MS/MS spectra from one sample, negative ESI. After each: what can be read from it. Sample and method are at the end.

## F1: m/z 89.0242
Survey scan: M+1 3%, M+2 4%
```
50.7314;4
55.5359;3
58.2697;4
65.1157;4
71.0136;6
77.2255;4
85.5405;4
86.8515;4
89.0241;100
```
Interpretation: Ion formula C3H5O3-; adduct and structure open. A better scan would help confirm this. Retention time: 680 s. CE 35.

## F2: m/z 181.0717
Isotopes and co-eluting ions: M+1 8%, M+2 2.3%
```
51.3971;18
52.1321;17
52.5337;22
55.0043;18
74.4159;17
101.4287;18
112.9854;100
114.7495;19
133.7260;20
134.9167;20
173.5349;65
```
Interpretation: Best ion formula, uncertain: C6H13O6-. Some main peaks are unassigned, so the spectrum may be mixed. Retention time: 682 s. CE 35.

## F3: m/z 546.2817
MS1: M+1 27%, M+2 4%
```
78.9587;11 = O3P-
140.0113;4
152.9955;6
196.0377;13
214.0481;2
281.2483;100 = C18H33O2-
282.2518;2
478.2935;43 = C23H45NO7P- loss of CHNaO2
```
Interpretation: A weak lead: LPE 18:1, C23H46NO7P, [M-H+HCOONa]-. This ion alone may not settle the call. Retention time: 682 s. CE 35.

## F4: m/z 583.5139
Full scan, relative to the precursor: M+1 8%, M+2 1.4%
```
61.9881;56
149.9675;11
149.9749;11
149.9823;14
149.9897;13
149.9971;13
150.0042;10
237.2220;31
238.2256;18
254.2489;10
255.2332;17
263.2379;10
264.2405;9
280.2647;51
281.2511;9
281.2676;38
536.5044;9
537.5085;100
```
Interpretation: Ion formula C35H68NO5-; adduct and structure open. The selected precursor is its M+1 isotope peak. Retention time: 684 s. CE 35.

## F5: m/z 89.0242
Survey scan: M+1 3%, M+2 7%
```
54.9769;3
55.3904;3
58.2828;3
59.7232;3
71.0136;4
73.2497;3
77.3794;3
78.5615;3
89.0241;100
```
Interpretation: Best ion formula, uncertain: C3H5O3-. A better scan would help confirm this. Retention time: 686 s. CE 35.

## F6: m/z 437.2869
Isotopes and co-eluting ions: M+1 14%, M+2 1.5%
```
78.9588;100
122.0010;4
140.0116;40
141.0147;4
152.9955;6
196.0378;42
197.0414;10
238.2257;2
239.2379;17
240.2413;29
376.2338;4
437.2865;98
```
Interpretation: Ion formula C21H43NO6P-; adduct and structure open. Class: Glycerophospholipids. The selected precursor is its M+1 isotope peak. Retention time: 687 s. CE 35.

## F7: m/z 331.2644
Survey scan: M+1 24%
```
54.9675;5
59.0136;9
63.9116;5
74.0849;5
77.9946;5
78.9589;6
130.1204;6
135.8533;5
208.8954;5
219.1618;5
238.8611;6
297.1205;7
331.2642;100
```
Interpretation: Ion formula C22H35O2-; adduct and structure open. A better scan would help confirm this. Retention time: 687 s. CE 35.

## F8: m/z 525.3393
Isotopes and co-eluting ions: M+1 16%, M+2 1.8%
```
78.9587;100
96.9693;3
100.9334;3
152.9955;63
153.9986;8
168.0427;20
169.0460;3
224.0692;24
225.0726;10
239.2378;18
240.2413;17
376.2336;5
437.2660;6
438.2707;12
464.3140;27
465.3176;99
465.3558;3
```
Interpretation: A weak lead: LPC O-16:1, C24H50NO6P, [M+HCOO]-. The selected precursor is its M+1 isotope peak. Retention time: 687 s. CE 35.

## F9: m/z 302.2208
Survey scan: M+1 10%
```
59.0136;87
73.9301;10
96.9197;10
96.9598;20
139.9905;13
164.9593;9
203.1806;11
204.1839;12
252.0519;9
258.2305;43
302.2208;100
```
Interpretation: Ion formula C20H29O2-; adduct and structure open. The selected precursor is its M+1 isotope peak. Retention time: 689 s. CE 35.

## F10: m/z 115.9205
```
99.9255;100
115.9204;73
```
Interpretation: Likely inorganic or metal-containing ion. A better scan would help confirm this. Retention time: 690 s. CE 35.

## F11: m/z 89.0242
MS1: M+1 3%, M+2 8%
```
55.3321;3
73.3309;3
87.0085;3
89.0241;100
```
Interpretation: Ion formula C3H5O3-; adduct and structure open. A better scan would help confirm this. Retention time: 691 s. CE 35.

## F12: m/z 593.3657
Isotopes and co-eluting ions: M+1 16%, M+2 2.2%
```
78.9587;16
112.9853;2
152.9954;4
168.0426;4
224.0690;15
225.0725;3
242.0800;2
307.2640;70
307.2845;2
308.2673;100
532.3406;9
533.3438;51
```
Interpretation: Ion formula C29H55NO9P-; adduct and structure open. The selected precursor is its M+1 isotope peak. Retention time: 693 s. CE 35.

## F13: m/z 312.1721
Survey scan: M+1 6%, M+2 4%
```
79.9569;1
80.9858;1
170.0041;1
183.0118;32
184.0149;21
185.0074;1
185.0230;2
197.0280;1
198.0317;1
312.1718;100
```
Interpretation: Likely formula C17H28O3S ([M-H]-, ion C17H27O3S-). The selected precursor is its M+1 isotope peak. Retention time: 695 s. CE 35.

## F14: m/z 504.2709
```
78.9587;28 = O3P-
140.0115;15
152.9956;2
196.0377;25
214.0487;2
239.2378;7 = C16H31O-
307.2640;100 = C20H35O2-
436.2831;37 = C21H43NO6P- loss of CHNaO2
```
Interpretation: Likely the lipid LPE O-16:1 (C21H44NO6P, [M-H+HCOONa]-). This ion alone may not settle the call. The spectrum may be mixed. Retention time: 695 s. CE 35.

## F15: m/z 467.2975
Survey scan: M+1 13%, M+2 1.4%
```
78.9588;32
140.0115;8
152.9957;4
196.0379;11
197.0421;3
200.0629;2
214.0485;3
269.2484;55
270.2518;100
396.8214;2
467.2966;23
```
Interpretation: Ion formula C22H45NO7P-; adduct and structure open. The selected precursor is its M+1 isotope peak. Retention time: 695 s. CE 35.

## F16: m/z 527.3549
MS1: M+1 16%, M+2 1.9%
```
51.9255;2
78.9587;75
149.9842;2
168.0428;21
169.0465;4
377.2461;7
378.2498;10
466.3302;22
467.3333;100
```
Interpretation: Ion formula C25H53NO8P-; adduct and structure open. Class: Glycerophospholipids. The selected precursor is its M+1 isotope peak. Retention time: 695 s. CE 35.

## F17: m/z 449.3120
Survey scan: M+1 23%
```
78.9588;11
91.8954;5
99.1236;5
116.9379;5
145.8859;5
147.1117;5
167.0113;12
186.8785;5
194.1247;5
279.7387;5
281.2484;100 = C18H33O2-
307.0427;6
307.2645;11 = C20H35O2-
385.4409;5
436.2820;6
```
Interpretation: Best ion formula, uncertain: C23H45O8-. This ion alone may not settle the call. Retention time: 697 s. CE 35.

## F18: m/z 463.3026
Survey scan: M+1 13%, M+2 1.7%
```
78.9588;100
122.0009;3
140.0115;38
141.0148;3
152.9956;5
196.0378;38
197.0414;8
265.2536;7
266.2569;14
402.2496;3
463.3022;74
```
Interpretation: Likely the lipid LPE O-18:2 (C23H46NO6P, [M-H]-). The selected precursor is its M+1 isotope peak. Retention time: 700 s. CE 35.

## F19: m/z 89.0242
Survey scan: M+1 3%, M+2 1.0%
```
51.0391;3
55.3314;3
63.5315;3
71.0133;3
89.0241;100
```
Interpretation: Ion formula C3H5O3-; adduct and structure open. A better scan would help confirm this. Retention time: 701 s. CE 35.

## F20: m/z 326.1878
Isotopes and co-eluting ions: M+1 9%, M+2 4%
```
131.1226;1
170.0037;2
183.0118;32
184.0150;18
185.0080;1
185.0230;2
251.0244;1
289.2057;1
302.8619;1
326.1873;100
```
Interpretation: Likely formula C18H30O3S ([M-H]-, ion C18H29O3S-). The selected precursor is its M+1 isotope peak. Retention time: 702 s. CE 35.

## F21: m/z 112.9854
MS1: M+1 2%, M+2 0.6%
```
68.9955;100 = CF3- loss of CO2
84.9905;5 = CF3O- loss of CO
112.9856;3 = C2F3O2- precursor
```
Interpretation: [M-H]- of C2HF3O2, probably Trifluoroacetic acid, O=C(O)C(F)(F)F. Class: Carboxylic acids and derivatives. Retention time: 703 s. CE 35.
Possible structures for C2HF3O2 [M-H]- (probability): Trifluoroacetic acid, O=C(O)C(F)(F)F (81%); not listed (19%)

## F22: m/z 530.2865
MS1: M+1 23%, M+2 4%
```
78.9588;73 = O3P-
122.0009;3
140.0115;34
152.9956;5
196.0378;47
255.2329;4
265.2535;15 = C18H33O-
333.2794;5 = C22H37O2-
401.2479;2
462.2604;2
462.2989;100 = C23H45NO6P- loss of CHNaO2
```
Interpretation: Likely the lipid LPE O-18:2 (C23H46NO6P, [M-H+HCOONa]-). This ion alone may not settle the call. Retention time: 704 s. CE 35.

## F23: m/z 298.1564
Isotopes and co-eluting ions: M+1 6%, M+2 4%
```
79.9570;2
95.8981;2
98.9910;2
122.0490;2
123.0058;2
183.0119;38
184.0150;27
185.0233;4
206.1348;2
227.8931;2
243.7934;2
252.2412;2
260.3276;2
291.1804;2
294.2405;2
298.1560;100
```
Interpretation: Likely formula C16H26O3S ([M-H]-, ion C16H25O3S-). The selected precursor is its M+1 isotope peak. Retention time: 704 s. CE 35.

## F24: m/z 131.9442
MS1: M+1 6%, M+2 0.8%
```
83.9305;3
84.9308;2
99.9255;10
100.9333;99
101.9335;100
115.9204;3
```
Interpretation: Likely inorganic or metal-containing ion. Retention time: 708 s. CE 35.

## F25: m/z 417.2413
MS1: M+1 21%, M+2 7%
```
78.9587;2
152.9955;20 = C3H6O5P-
281.2484;100 = C18H33O2-
282.2518;2
417.2405;7 = C21H38O6P- precursor
```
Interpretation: [M-H]- of C21H39O6P; a weak lead is CPA(18:1(9Z)/0:0), CCCCCCCCC=CCCCCCCCC(=O)OCC1COP(=O)(O)O1 or something close to it. Class: Glycerophospholipids. Retention time: 709 s. CE 35.
Possible structures for C21H39O6P [M-H]- (probability): CPA(18:1(9Z)/0:0), CCCCCCCCC=CCCCCCCCC(=O)OCC1COP(=O)(O)O1 (66%); not listed (34%)

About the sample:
Organism: Homo sapiens
Mass spectrometer: Thermo Fusion Tribrid Orbitrap
Sample metadata: treatment: before FMT-AID; clinical group: ulcerative colitis; material: colon biopsy; sample source: Biopsy; chromatography: Reversed phase; ACQUITY UPLC CSH C18 (100 x 1 mm, 1.7 um); factor: Pre-FMT
Data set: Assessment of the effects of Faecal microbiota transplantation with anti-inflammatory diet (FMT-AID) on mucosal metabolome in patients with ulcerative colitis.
